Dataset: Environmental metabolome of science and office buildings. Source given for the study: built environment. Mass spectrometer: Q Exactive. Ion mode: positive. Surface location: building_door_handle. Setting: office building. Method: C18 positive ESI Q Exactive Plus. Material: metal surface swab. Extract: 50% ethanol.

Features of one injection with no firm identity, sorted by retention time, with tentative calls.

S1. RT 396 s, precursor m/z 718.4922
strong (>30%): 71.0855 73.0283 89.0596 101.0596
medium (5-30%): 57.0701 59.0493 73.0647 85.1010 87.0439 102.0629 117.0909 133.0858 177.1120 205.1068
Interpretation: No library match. No formula scored well. By mass alone: 133.0858 C6H13O3+, 117.0909 C6H13O2+, 101.0596 C5H9O2+, 89.0596 C4H9O2+, 87.0439 C4H7O2+, 85.1010 C6H13+, 73.0647 C4H9O+, 73.0283 C3H5O2+, 71.0855 C5H11+, 59.0493 C3H7O+, 57.0701 C4H9+.

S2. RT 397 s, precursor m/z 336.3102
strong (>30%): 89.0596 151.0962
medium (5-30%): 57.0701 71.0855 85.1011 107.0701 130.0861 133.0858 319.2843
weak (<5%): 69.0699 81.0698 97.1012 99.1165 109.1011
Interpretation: [M+NH4]+ of C18H38O4; probably Triethylene Glycol Monododecyl Ether, CCCCCCCCCCCCOCCOCCOCCO or a near isomer. Class: Organooxygen compounds.
Chance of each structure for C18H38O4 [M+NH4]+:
- 0.79 Triethylene Glycol Monododecyl Ether, CCCCCCCCCCCCOCCOCCOCCO
- 0.03 2-[2-[2-(10-methylundecoxy)ethoxy]ethoxy]ethanol, CC(C)CCCCCCCCCOCCOCCOCCO
- 0.18 something else
Peak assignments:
- 57.0701 C4H9+
- 69.0699 C5H9+
- 71.0855 C5H11+
- 85.1011 C6H13+
- 107.0701 C4H11O3+
- 151.0962 C6H15O4+
- 319.2843 C18H39O4+ (NH3 lost)

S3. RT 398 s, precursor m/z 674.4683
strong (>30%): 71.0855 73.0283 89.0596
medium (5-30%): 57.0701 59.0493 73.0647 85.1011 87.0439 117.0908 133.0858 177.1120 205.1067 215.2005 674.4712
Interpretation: Ion C32H68NO13+, likely [M+NH4]+ of C32H64O13; structure open. A better scan would help confirm this.
Chance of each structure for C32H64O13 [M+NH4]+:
- 0.51 CCCCCCCCCCOCCOCCOCCOCCOCCOCCOCCOCCOCCOCCOCC(=O)O
- 0.49 something else
Peak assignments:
- 57.0701 C4H9+
- 59.0493 C3H7O+
- 71.0855 C5H11+
- 73.0283 C3H5O2+
- 73.0647 C4H9O+
- 85.1011 C6H13+
- 87.0439 C4H7O2+
- 89.0596 C4H9O2+
- 117.0908 C6H13O2+
- 133.0858 C6H13O3+
- 177.1120 C8H17O4+
- 205.1067 C9H17O5+
- 215.2005 C13H27O2+
- 674.4712 C32H68NO13+ precursor

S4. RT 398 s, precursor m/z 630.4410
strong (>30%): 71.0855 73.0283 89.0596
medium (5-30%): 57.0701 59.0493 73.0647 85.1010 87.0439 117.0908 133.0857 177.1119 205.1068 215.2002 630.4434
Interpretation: Tentatively CCCCCCCCCCOCCOCCOCCOCCOCCOCCOCCOCCOCCOCC(=O)O or a related isomer (C30H60O12, [M+NH4]+). A better scan would help confirm this.
Chance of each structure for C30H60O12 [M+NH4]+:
- 0.61 CCCCCCCCCCOCCOCCOCCOCCOCCOCCOCCOCCOCCOCC(=O)O
- 0.39 something else
Peak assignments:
- 57.0701 C4H9+
- 59.0493 C3H7O+
- 71.0855 C5H11+
- 73.0283 C3H5O2+
- 73.0647 C4H9O+
- 85.1010 C6H13+
- 87.0439 C4H7O2+
- 89.0596 C4H9O2+
- 117.0908 C6H13O2+
- 133.0857 C6H13O3+
- 177.1119 C8H17O4+
- 205.1068 C9H17O5+
- 215.2002 C13H27O2+
- 630.4434 C30H64NO12+ precursor

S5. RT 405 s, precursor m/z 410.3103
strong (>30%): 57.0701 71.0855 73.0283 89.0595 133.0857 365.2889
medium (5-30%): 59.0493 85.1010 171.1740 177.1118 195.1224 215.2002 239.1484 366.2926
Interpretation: Ion C20H44NO7+, likely [M+NH4]+ of C20H40O7; structure open.
Peak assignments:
- 57.0701 C4H9+
- 59.0493 C3H7O+
- 71.0855 C5H11+
- 73.0283 C3H5O2+
- 85.1010 C6H13+
- 89.0595 C4H9O2+
- 133.0857 C6H13O3+
- 171.1740 C11H23O+
- 177.1118 C8H17O4+
- 195.1224 C8H19O5+
- 215.2002 C13H27O2+
- 239.1484 C10H23O6+
- 365.2889 C19H41O6+ (CH3NO lost)

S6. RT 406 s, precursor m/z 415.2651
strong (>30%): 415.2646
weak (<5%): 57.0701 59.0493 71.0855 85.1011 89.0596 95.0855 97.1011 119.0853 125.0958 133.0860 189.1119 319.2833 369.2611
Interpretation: Tentative composition C20H40NaO7+. Another ion of the same compound would help confirm this.
Peak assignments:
- 57.0701 C4H9+
- 59.0493 C3H7O+
- 71.0855 C5H11+
- 85.1011 C6H13+
- 89.0596 C4H9O2+
- 95.0855 C7H11+
- 97.1011 C7H13+
- 119.0853 C9H11+
- 125.0958 C8H13O+
- 133.0860 C6H13O3+
- 189.1119 C9H17O4+
- 319.2833 C18H39O4+ (C2HNaO3 lost)
- 369.2611 C19H38NaO5+ (CH2O2 lost)
- 415.2646 C20H40NaO7+ precursor

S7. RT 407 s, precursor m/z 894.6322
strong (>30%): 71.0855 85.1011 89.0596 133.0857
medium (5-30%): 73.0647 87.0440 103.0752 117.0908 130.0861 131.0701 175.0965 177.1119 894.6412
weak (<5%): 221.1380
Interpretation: Tentatively CCCCCCCCCCCOCCOCCOCCOCCOCCOCCOCCOCCOCCOCCOCCOCCOCCOCCOCCOCCO or a related isomer (C43H88O17, [M+NH4]+). Class: Organooxygen compounds.
Chance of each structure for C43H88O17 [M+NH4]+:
- 0.69 CCCCCCCCCCCOCCOCCOCCOCCOCCOCCOCCOCCOCCOCCOCCOCCOCCOCCOCCOCCO
- 0.31 something else
Peak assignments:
- 71.0855 C5H11+
- 73.0647 C4H9O+
- 85.1011 C6H13+
- 87.0440 C4H7O2+
- 89.0596 C4H9O2+
- 103.0752 C5H11O2+
- 117.0908 C6H13O2+
- 131.0701 C6H11O3+
- 133.0857 C6H13O3+
- 175.0965 C8H15O4+
- 177.1119 C8H17O4+
- 221.1380 C10H21O5+
- 894.6412 C43H92NO17+ precursor

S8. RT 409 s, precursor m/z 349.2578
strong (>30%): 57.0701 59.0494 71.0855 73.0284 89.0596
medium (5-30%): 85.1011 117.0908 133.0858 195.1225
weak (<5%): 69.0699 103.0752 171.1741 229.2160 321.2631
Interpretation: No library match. Formula candidates: C18H37O6+ (95% of fragment height). Top candidate: [M+H]+ of C18H36O6. Assuming C18H37O6+: fragments: 229.2160 C14H29O2+, 195.1225 C8H19O5+, 171.1741 C11H23O+, 133.0858 C6H13O3+, 117.0908 C6H13O2+, 103.0752 C5H11O2+, 89.0596 C4H9O2+, 85.1011 C6H13+, 73.0284 C3H5O2+, 71.0855 C5H11+, 59.0494 C3H7O+, 57.0701 C4H9+.

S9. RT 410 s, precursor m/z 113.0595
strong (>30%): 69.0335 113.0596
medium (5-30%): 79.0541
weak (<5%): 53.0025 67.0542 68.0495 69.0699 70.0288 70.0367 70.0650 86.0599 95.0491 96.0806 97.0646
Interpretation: Tentatively (Hydroxyethyl)methacrylate, C=C(C)C(=O)OCCO (C6H10O3, [M+H-H2O]+).
Chance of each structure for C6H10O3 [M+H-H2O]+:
- 0.67 (Hydroxyethyl)methacrylate, C=C(C)C(=O)OCCO
- 0.33 something else
Peak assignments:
- 69.0335 C4H5O+ (C2H4O lost)
- 69.0699 C5H9+ (CO2 lost)
- 113.0596 C6H9O2+ precursor

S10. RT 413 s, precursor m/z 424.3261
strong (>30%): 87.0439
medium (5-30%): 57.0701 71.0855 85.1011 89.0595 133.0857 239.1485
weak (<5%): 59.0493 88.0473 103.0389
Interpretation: Tentative composition C21H46NO7+.
Peak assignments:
- 57.0701 C4H9+
- 71.0855 C5H11+
- 85.1011 C6H13+
- 87.0439 C4H7O2+
- 89.0595 C4H9O2+
- 133.0857 C6H13O3+
- 239.1485 C10H23O6+

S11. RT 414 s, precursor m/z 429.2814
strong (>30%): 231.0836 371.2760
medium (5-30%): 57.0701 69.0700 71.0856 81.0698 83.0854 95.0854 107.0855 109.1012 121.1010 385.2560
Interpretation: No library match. Formula candidates: C21H42NaO7+ (100% of fragment height); C27H41O2S+ (100% of fragment height). By mass alone: 121.1010 C9H13+, 109.1012 C8H13+, 107.0855 C8H11+, 95.0854 C7H11+, 83.0854 C6H11+, 81.0698 C6H9+, 71.0856 C5H11+, 69.0700 C5H9+, 57.0701 C4H9+.

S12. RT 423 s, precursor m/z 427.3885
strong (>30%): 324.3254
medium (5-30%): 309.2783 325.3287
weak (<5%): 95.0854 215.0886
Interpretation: Tentatively carboxymethyl-dimethyl-[3-(octadecanoylamino)propyl]azanium, CCCCCCCCCCCCCCCCCC(=O)NCCC[N+](C)(C)CC(=O)[O-] or a related isomer (C25H50N2O3, [M+H]+).
Chance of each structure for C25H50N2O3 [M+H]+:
- 0.67 carboxymethyl-dimethyl-[3-(octadecanoylamino)propyl]azanium, CCCCCCCCCCCCCCCCCC(=O)NCCC[N+](C)(C)CC(=O)[O-]
- 0.06 CC(C)CCCCCCCCCCCCCCC(=O)NCCC[N+](C)(C)CC(=O)[O-]
- 0.27 something else
Peak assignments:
- 309.2783 C20H37O2+
- 324.3254 C21H42NO+

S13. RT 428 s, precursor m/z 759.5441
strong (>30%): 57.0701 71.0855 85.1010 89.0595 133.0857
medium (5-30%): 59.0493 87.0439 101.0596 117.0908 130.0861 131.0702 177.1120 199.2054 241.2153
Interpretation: Tentatively CCCCCCCCCCCCOCCOCCOCCOCCOCCOCCOCCOCCOCCOCCOCCOCCOCCO or a related isomer (C38H78O14, [M+H]+).
Chance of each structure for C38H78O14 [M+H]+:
- 0.62 CCCCCCCCCCCCOCCOCCOCCOCCOCCOCCOCCOCCOCCOCCOCCOCCOCCO
- 0.38 something else
Peak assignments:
- 57.0701 C4H9+
- 59.0493 C3H7O+
- 71.0855 C5H11+
- 85.1010 C6H13+
- 87.0439 C4H7O2+
- 89.0595 C4H9O2+
- 101.0596 C5H9O2+
- 117.0908 C6H13O2+
- 131.0702 C6H11O3+
- 133.0857 C6H13O3+
- 177.1120 C8H17O4+
- 199.2054 C13H27O+
- 241.2153 C15H29O2+

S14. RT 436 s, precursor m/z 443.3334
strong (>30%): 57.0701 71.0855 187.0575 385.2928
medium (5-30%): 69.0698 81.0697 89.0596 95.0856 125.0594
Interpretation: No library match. No formula scored well. By mass alone: 125.0594 C7H9O2+, 95.0856 C7H11+, 89.0596 C4H9O2+, 81.0697 C6H9+, 71.0855 C5H11+, 69.0698 C5H9+, 57.0701 C4H9+.

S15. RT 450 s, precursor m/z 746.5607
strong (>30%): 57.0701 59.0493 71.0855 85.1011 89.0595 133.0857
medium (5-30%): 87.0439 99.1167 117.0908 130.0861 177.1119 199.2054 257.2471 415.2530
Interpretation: Ion C37H80NO13+, likely [M+NH4]+ of C37H76O13; structure open.
Chance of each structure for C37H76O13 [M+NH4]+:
- 0.18 CCCCCCCCCCOCC(C)OCC(C)OCC(C)OCCOCCOCCOCCOCCOCCOCCOCCOCCO (in silico)
- 0.82 something else
Peak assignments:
- 57.0701 C4H9+
- 59.0493 C3H7O+
- 71.0855 C5H11+
- 85.1011 C6H13+
- 87.0439 C4H7O2+
- 89.0595 C4H9O2+
- 99.1167 C7H15+
- 117.0908 C6H13O2+
- 133.0857 C6H13O3+
- 177.1119 C8H17O4+
- 199.2054 C13H27O+
- 257.2471 C16H33O2+
- 415.2530 C18H39O10+

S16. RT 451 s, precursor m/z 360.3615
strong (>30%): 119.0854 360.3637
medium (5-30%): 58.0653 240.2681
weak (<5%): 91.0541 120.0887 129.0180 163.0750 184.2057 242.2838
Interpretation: Tentatively (4-ethylphenyl)methyl-dimethyl-tetradecylazanium, CCCCCCCCCCCCCC[N+](C)(C)Cc1ccc(CC)cc1 or a related isomer (C25H46N, [M]+). Class: Benzene and substituted derivatives.
Chance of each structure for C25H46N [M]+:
- 0.61 (4-ethylphenyl)methyl-dimethyl-tetradecylazanium, CCCCCCCCCCCCCC[N+](C)(C)Cc1ccc(CC)cc1
- 0.39 something else
Peak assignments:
- 58.0653 C3H8N+
- 119.0854 C9H11+
- 240.2681 C16H34N+
- 360.3637 C25H46N+ precursor

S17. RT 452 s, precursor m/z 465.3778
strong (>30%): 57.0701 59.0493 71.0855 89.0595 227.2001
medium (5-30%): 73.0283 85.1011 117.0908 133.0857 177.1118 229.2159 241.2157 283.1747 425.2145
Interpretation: Ion C25H53O7+, likely [M+H]+ of C25H52O7; structure open. Class: Organooxygen compounds.
Peak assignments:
- 57.0701 C4H9+
- 59.0493 C3H7O+
- 71.0855 C5H11+
- 73.0283 C3H5O2+
- 85.1011 C6H13+
- 117.0908 C6H13O2+
- 227.2001 C14H27O2+
- 229.2159 C14H29O2+
- 241.2157 C15H29O2+
- 283.1747 C12H27O7+

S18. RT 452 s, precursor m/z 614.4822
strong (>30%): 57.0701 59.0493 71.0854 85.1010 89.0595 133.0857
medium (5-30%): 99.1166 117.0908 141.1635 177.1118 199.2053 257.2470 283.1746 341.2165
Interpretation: Tentatively CCCCCCCCCCOCC(C)OCC(C)OCC(C)OCCOCCOCCOCCOCCOCCO or a related isomer (C31H64O10, [M+NH4]+). Class: Organooxygen compounds.
Chance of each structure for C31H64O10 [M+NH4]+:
- 0.60 CCCCCCCCCCOCC(C)OCC(C)OCC(C)OCCOCCOCCOCCOCCOCCO
- 0.06 CCCCCCCCCCCCCOCCOCCOCCOCCOCCOCCOCCOCCOCCO
- 0.34 something else
Peak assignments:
- 57.0701 C4H9+
- 59.0493 C3H7O+
- 71.0854 C5H11+
- 85.1010 C6H13+
- 89.0595 C4H9O2+
- 99.1166 C7H15+
- 117.0908 C6H13O2+
- 133.0857 C6H13O3+
- 141.1635 C10H21+
- 177.1118 C8H17O4+
- 199.2053 C13H27O+
- 257.2470 C16H33O2+
- 283.1746 C12H27O7+
- 341.2165 C15H33O8+

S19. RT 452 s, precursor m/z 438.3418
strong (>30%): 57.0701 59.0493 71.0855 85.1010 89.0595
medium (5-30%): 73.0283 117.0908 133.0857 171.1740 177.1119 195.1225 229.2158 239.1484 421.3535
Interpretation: Ion C22H48NO7+, likely [M+NH4]+ of C22H44O7; structure open.
Peak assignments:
- 57.0701 C4H9+
- 59.0493 C3H7O+
- 71.0855 C5H11+
- 73.0283 C3H5O2+
- 85.1010 C6H13+
- 89.0595 C4H9O2+
- 117.0908 C6H13O2+
- 133.0857 C6H13O3+
- 171.1740 C11H23O+
- 177.1119 C8H17O4+
- 195.1225 C8H19O5+
- 229.2158 C14H29O2+
- 239.1484 C10H23O6+

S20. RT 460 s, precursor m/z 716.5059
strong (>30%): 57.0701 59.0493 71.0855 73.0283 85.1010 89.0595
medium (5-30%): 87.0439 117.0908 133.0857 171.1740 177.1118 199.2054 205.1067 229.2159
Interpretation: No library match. Formula candidates: C35H75NO11P+ (100% of fragment height). By mass alone: 171.1740 C11H23O+, 133.0857 C6H13O3+, 117.0908 C6H13O2+, 89.0595 C4H9O2+, 87.0439 C4H7O2+, 85.1010 C6H13+, 73.0283 C3H5O2+, 71.0855 C5H11+, 59.0493 C3H7O+, 57.0701 C4H9+.

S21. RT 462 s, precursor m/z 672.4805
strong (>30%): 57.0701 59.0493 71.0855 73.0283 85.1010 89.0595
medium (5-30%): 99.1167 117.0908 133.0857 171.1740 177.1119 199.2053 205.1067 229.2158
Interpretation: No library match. Formula candidates: C33H71NO10P+ (100% of fragment height). By mass alone: 171.1740 C11H23O+, 133.0857 C6H13O3+, 117.0908 C6H13O2+, 99.1167 C7H15+, 89.0595 C4H9O2+, 85.1010 C6H13+, 73.0283 C3H5O2+, 71.0855 C5H11+, 59.0493 C3H7O+, 57.0701 C4H9+.

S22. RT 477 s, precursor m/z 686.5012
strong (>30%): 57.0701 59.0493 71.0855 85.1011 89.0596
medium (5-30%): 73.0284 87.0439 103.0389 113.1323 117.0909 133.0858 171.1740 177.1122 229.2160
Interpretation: Tentatively CCCCCCCCCCCCCCOCCOCCOCCOCCOCCOCCOCCOCCOCCOCC(=O)O or a related isomer (C34H68O12, [M+NH4]+).
Chance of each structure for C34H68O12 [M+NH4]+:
- 0.61 CCCCCCCCCCCCCCOCCOCCOCCOCCOCCOCCOCCOCCOCCOCC(=O)O
- 0.39 something else
Peak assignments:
- 57.0701 C4H9+
- 59.0493 C3H7O+
- 71.0855 C5H11+
- 73.0284 C3H5O2+
- 85.1011 C6H13+
- 87.0439 C4H7O2+
- 89.0596 C4H9O2+
- 103.0389 C4H7O3+
- 113.1323 C8H17+
- 117.0909 C6H13O2+
- 133.0858 C6H13O3+
- 171.1740 C11H23O+
- 177.1122 C8H17O4+
- 229.2160 C14H29O2+

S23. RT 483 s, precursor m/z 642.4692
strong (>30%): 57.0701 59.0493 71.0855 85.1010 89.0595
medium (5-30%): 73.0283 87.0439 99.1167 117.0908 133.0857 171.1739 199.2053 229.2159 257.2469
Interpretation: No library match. Formula candidates: C32H69NO9P+ (100% of fragment height). By mass alone: 171.1739 C11H23O+, 133.0857 C6H13O3+, 117.0908 C6H13O2+, 99.1167 C7H15+, 89.0595 C4H9O2+, 87.0439 C4H7O2+, 85.1010 C6H13+, 73.0283 C3H5O2+, 71.0855 C5H11+, 59.0493 C3H7O+, 57.0701 C4H9+.

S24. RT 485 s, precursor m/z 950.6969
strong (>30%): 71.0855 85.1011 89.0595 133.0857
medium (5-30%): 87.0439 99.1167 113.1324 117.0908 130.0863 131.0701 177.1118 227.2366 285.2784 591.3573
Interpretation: Ion C47H100NO17+, likely [M+NH4]+ of C47H96O17; structure open.
Chance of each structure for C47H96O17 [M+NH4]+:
- 0.06 CCCCCCCCCCCCCOCCOCCOCCOCCOCCOCCOCCOCCOCCCOCCCOCCOCCOCCOCCOCCOCCO
- 0.04 CCCCCCCCCCCCOCC(C)OCC(C)OCC(C)OCCOCCOCCOCCOCCOCCOCCOCCOCCOCCOCCOCCOCCO (in silico)
- 0.90 something else
Peak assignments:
- 71.0855 C5H11+
- 85.1011 C6H13+
- 87.0439 C4H7O2+
- 89.0595 C4H9O2+
- 99.1167 C7H15+
- 113.1324 C8H17+
- 117.0908 C6H13O2+
- 131.0701 C6H11O3+
- 133.0857 C6H13O3+
- 177.1118 C8H17O4+
- 227.2366 C15H31O+
- 285.2784 C18H37O2+
- 591.3573 C26H55O14+

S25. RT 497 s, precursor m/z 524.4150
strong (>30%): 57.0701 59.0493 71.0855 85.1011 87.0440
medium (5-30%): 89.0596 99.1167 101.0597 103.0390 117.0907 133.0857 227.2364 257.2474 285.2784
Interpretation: Tentative composition C27H58NO8+.
Peak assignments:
- 57.0701 C4H9+
- 59.0493 C3H7O+
- 71.0855 C5H11+
- 85.1011 C6H13+
- 87.0440 C4H7O2+
- 99.1167 C7H15+
- 101.0597 C5H9O2+
- 103.0390 C4H7O3+
- 117.0907 C6H13O2+
- 227.2364 C15H31O+
- 257.2474 C16H33O2+
- 285.2784 C18H37O2+

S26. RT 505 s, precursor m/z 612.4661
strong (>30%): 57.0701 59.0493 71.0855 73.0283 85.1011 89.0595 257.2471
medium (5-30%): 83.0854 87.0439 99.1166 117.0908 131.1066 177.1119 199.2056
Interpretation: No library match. Formula candidates: C31H66NO10+ (100% of fragment height). By mass alone: 131.1066 C7H15O2+, 117.0908 C6H13O2+, 99.1166 C7H15+, 89.0595 C4H9O2+, 87.0439 C4H7O2+, 85.1011 C6H13+, 83.0854 C6H11+, 73.0283 C3H5O2+, 71.0855 C5H11+, 59.0493 C3H7O+, 57.0701 C4H9+.

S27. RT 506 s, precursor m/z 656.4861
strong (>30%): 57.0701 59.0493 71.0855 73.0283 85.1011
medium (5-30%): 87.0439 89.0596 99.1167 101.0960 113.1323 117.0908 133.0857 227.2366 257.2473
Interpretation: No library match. No formula scored well. By mass alone: 133.0857 C6H13O3+, 117.0908 C6H13O2+, 113.1323 C8H17+, 101.0960 C6H13O+, 99.1167 C7H15+, 89.0596 C4H9O2+, 87.0439 C4H7O2+, 85.1011 C6H13+, 73.0283 C3H5O2+, 71.0855 C5H11+, 59.0493 C3H7O+, 57.0701 C4H9+.

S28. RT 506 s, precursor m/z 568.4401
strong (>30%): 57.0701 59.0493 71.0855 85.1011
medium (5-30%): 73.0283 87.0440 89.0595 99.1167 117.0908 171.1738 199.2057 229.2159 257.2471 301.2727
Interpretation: Ion C29H62NO9+, likely [M+NH4]+ of C29H58O9; structure open.
Peak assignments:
- 57.0701 C4H9+
- 59.0493 C3H7O+
- 71.0855 C5H11+
- 73.0283 C3H5O2+
- 85.1011 C6H13+
- 87.0440 C4H7O2+
- 89.0595 C4H9O2+
- 99.1167 C7H15+
- 117.0908 C6H13O2+
- 171.1738 C11H23O+
- 199.2057 C13H27O+
- 229.2159 C14H29O2+
- 257.2471 C16H33O2+
- 301.2727 C18H37O3+

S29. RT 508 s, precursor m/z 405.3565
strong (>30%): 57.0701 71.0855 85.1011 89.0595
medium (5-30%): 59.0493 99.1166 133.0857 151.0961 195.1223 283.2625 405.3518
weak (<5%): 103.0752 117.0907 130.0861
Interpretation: Ion C23H49O5+, likely [M+H]+ of C23H48O5; structure open.
Peak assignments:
- 57.0701 C4H9+
- 59.0493 C3H7O+
- 71.0855 C5H11+
- 85.1011 C6H13+
- 99.1166 C7H15+
- 103.0752 C5H11O2+
- 117.0907 C6H13O2+
- 151.0961 C6H15O4+
- 195.1223 C8H19O5+
